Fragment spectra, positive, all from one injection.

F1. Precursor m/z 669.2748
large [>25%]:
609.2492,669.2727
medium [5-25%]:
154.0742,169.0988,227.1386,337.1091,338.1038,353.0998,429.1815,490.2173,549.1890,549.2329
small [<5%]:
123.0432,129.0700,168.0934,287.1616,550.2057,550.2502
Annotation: Tentative composition C30H46NaO15+. This scan alone may not settle the call. (p = 0.75). Retention 4.6 min.
Peak formulas, by exact mass: 123.0432 = C7H7O2+; 129.0700 = C10H9+; 168.0934 = C13H12+•; 287.1616 = C16H24NaO3+; 337.1091 = C11H22NaO10+; 490.2173 = C24H35NaO9+•; 549.2329 = C28H37O11+; 550.2057 = C27H34O12+•; 609.2492 = C28H42NaO13+ (loss of C2H4O2); 669.2727 = precursor

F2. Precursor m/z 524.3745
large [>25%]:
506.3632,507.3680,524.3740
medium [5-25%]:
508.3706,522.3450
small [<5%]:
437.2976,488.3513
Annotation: Tentative composition C33H50NO4+. This scan alone may not settle the call. (p = 0.74). Retention 4.6 min.
Peak formulas, by exact mass: 488.3513 = C33H46NO2+ (loss of 2 H2O); 506.3632 = C33H48NO3+ (loss of H2O); 524.3740 = precursor

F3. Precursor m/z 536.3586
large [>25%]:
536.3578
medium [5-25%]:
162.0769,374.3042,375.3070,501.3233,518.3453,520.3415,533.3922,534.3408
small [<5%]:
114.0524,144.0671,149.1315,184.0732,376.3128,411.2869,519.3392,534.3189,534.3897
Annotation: Tentative composition C30H50NO7+. Retention 4.6 min.

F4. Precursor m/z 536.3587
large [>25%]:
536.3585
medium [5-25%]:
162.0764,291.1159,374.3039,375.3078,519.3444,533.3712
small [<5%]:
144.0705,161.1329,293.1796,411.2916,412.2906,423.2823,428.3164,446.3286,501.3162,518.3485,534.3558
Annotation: Tentative composition C30H50NO7+. Retention 4.6 min.

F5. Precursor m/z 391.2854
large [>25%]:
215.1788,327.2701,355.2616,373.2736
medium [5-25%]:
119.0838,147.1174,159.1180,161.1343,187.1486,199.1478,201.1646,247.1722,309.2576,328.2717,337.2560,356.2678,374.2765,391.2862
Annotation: The ion is C24H39O4+. This scan alone may not settle the call. (p = 0.97). Retention 4.7 min.
Peak formulas, by exact mass: 147.1174 = C11H15+; 187.1486 = C14H19+; 199.1478 = C15H19+; 201.1646 = C15H21+; 215.1788 = C16H23+; 309.2576 = C23H33+ (loss of CH6O4); 355.2616 = C24H35O2+ (loss of 2 H2O); 373.2736 = C24H37O3+ (loss of H2O); 391.2862 = precursor

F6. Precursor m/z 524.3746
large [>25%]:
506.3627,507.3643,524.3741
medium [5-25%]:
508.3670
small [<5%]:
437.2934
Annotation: Tentative composition C33H50NO4+. This scan alone may not settle the call. (p = 0.74). Retention 4.7 min.
Peak formulas, by exact mass: 506.3627 = C33H48NO3+ (loss of H2O); 524.3741 = precursor

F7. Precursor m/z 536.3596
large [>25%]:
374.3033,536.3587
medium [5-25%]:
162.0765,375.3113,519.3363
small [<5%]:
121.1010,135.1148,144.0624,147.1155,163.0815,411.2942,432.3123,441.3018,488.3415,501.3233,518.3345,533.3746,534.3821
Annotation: Tentative composition C30H50NO7+. (p = 0.59). Retention 4.7 min.
Ranked candidates for C30H49NO7 [M+H]+: CCCCC=CCCCCCCCCCCCC(=O)Nc1ccc(OC2OC(CO)C(O)C(O)C2O)cc1, p=0.09; CCCCCCCCC=CCCCCCCCC(=O)Nc1ccc(OC2OC(CO)C(O)C(O)C2O)cc1, p=0.08; something else, p=0.83
Peak formulas, by exact mass: 121.1010 = C9H13+; 162.0765 = C6H12NO4+; 375.3113 = C21H43O5+; 432.3123 = C26H42NO4+; 536.3587 = precursor

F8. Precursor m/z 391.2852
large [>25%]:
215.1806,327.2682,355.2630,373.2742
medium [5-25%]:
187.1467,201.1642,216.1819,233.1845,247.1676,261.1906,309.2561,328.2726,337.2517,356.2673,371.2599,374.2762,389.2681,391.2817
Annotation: The ion is C24H39O4+. This scan alone may not settle the call. (p = 0.97). Retention 4.7 min.
Peak formulas, by exact mass: 201.1642 = C15H21+; 327.2682 = C23H35O+ (loss of CH2O2 + H2O); 337.2517 = C24H33O+ (loss of 3 H2O); 355.2630 = C24H35O2+ (loss of 2 H2O); 373.2742 = C24H37O3+ (loss of H2O); 391.2817 = precursor

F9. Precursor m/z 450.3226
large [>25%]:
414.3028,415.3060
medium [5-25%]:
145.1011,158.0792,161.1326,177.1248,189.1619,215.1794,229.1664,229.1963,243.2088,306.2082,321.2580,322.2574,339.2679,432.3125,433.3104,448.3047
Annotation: The ion is C26H44NO5+. Retention 4.7 min.

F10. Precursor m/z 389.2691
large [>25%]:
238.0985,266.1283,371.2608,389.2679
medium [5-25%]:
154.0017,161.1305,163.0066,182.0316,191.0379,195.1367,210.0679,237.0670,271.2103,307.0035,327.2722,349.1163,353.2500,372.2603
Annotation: Tentative composition C24H37O4+. This scan alone may not settle the call. Some main peaks are unassigned, so the spectrum may be mixed. Retention 4.7 min.

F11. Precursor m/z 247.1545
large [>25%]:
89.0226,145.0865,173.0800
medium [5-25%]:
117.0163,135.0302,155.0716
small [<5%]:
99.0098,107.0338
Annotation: Tentative composition C12H23O5+. This scan alone may not settle the call. (p = 0.69). Retention 4.7 min.
Ranked candidates for C12H22O5 [M+H]+: butyl 2-(2-butoxy-2-oxoethoxy)acetate, CCCCOC(=O)COCC(=O)OCCCC, p=0.21; dibutyl (s)-malate, CCCCOC(=O)CC(O)C(=O)OCCCC, p=0.06; something else, p=0.73
Peak formulas, by exact mass: 89.0226 = C3H5O3+; 107.0338 = C3H7O4+; 145.0865 = C7H13O3+; 173.0800 = C8H13O4+ (loss of C4H10O)

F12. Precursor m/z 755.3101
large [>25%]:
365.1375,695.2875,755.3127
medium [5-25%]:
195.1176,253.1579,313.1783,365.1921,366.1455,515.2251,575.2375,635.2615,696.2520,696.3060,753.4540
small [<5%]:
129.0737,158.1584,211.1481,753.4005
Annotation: Tentative composition C34H52NaO17+. (p = 0.84). Retention 4.8 min.
Peak formulas, by exact mass: 195.1176 = C15H15+; 211.1481 = C16H19+; 253.1579 = C18H21O+; 313.1783 = C18H26NaO3+; 365.1375 = C22H21O5+; 365.1921 = C18H30NaO6+; 366.1455 = C22H22O5+•; 515.2251 = C26H36NaO9+; 695.2875 = C32H48NaO15+ (loss of C2H4O2); 755.3127 = precursor

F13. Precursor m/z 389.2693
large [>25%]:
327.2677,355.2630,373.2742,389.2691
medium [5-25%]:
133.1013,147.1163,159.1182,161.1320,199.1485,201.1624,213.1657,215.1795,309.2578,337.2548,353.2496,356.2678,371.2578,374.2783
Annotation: Tentative composition C24H37O4+. Retention 4.8 min.

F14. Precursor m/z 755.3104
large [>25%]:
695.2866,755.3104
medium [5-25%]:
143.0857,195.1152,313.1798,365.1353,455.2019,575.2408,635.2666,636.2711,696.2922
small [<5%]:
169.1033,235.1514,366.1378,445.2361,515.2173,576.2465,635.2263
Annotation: Tentative composition C34H52NaO17+. This scan alone may not settle the call. (p = 0.81). Retention 4.8 min.
Peak formulas, by exact mass: 143.0857 = C11H11+; 313.1798 = C20H25O3+; 365.1353 = C20H22NaO5+; 635.2666 = C30H44NaO13+; 695.2866 = C32H48NaO15+ (loss of C2H4O2); 755.3104 = precursor

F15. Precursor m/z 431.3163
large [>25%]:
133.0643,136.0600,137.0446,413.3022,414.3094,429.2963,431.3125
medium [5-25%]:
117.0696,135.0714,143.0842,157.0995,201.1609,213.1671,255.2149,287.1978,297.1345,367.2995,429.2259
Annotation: Precursor loses CH2O2 + H2O to 367.2995. By mass alone: 117.0696 C9H9+. Formula: undetermined. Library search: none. Retention 4.8 min.

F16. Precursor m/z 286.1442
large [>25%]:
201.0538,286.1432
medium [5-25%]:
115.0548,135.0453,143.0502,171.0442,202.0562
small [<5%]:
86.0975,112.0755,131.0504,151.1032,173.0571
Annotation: The ion is C17H20NO3+. This scan alone may not settle the call. (p = 0.98). Retention 4.8 min.
Peak formulas, by exact mass: 112.0755 = C6H10NO+; 115.0548 = C9H7+; 171.0442 = C11H7O2+; 201.0538 = C12H9O3+ (loss of C5H11N); 286.1432 = precursor

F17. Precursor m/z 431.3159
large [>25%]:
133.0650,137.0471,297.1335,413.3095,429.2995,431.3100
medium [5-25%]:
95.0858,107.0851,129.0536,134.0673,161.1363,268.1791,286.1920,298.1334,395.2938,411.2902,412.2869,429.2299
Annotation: Precursor loses 2 H2O to 395.2938. By mass alone: 107.0851 C8H11+, 95.0858 C7H11+. Formula: undetermined. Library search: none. Retention 4.8 min.

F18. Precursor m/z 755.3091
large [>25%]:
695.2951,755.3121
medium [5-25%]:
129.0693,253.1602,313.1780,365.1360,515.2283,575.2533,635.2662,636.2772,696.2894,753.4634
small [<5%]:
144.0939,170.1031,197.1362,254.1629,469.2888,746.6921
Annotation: The ion is C34H52NaO17+. This scan alone may not settle the call. Retention 4.8 min.

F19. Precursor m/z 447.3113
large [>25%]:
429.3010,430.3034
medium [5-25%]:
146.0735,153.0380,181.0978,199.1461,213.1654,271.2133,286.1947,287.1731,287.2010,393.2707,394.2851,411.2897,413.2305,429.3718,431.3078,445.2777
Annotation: C27H43O5+; most likely C27H42O5 as [M+H]+. No structure assigned. (p = 0.82). Retention 4.8 min.
Ranked candidates for C27H42O5 [M+H]+: CC1CCC2(OC1)OC1CC3C4CCC5CC(O)CCC5(C)C4C(=O)C(O)C3(C)C1C2C, p=0.19; CC(CCC(=O)O)C1CCC2(C)C3C(=O)CC4C(C)(C)C(O)CCC4(C)C3C(=O)CC12C, p=0.14; something else, p=0.67
Peak formulas, by exact mass: 287.2010 = C19H27O2+; 411.2897 = C27H39O3+ (loss of 2 H2O); 429.3010 = C27H41O4+ (loss of H2O)

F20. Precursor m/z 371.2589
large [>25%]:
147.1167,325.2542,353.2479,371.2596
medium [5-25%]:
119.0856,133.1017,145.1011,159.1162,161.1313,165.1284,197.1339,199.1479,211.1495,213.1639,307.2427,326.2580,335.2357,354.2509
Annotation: The ion is C24H35O3+. Likely class: Steroids and steroid derivatives. (p = 1.00). Retention 5.0 min.
Peak formulas, by exact mass: 119.0856 = C9H11+; 133.1017 = C10H13+; 145.1011 = C11H13+; 147.1167 = C11H15+; 159.1162 = C12H15+; 199.1479 = C15H19+; 213.1639 = C16H21+; 307.2427 = C23H31+ (loss of CH2O2 + H2O); 335.2357 = C24H31O+ (loss of 2 H2O); 353.2479 = C24H33O2+ (loss of H2O); 371.2596 = precursor

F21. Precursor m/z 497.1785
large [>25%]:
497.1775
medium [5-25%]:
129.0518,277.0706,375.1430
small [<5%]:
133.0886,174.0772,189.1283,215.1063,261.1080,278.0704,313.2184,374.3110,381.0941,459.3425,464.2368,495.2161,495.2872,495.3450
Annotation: Tentative composition C25H30NaO9+. (p = 0.57). Retention 5.0 min.
Peak formulas, by exact mass: 129.0518 = C4H10NaO3+; 215.1063 = C14H15O2+; 277.0706 = C14H13O6+; 375.1430 = C20H23O7+; 381.0941 = C19H18NaO7+; 497.1775 = precursor

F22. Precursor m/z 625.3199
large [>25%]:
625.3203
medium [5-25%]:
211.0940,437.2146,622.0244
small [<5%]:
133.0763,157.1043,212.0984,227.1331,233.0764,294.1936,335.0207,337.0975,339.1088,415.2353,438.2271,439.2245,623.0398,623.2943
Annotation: Tentative composition C30H50NaO12+. This scan alone may not settle the call. Retention 5.1 min.

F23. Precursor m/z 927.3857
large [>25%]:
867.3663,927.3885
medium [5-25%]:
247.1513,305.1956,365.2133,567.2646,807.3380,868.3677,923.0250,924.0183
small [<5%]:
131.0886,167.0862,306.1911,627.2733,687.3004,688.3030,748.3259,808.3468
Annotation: Precursor loses C2H4O2 to 867.3663. Formula: undetermined. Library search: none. Retention 5.1 min.

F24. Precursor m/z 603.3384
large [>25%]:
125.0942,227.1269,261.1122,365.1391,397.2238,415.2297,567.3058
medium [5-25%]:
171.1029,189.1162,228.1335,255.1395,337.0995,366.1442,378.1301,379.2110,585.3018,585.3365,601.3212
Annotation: The ion is C30H51O12+. This scan alone may not settle the call. Retention 5.1 min.

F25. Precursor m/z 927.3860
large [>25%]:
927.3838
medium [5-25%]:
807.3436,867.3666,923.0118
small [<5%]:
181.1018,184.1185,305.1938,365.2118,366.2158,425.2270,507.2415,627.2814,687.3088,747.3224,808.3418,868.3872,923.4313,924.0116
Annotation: Precursor loses C2H4O2 to 867.3666, C6H12O6 to 747.3224. Formula: undetermined. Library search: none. Retention 5.1 min.

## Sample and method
Source: Homo sapiens
MS platform: maXis
Preparation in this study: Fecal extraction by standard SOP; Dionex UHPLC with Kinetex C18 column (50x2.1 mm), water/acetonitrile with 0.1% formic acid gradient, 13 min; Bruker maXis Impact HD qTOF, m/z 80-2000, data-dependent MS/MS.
Run details: material: feces
Data set: Danone fermentation study
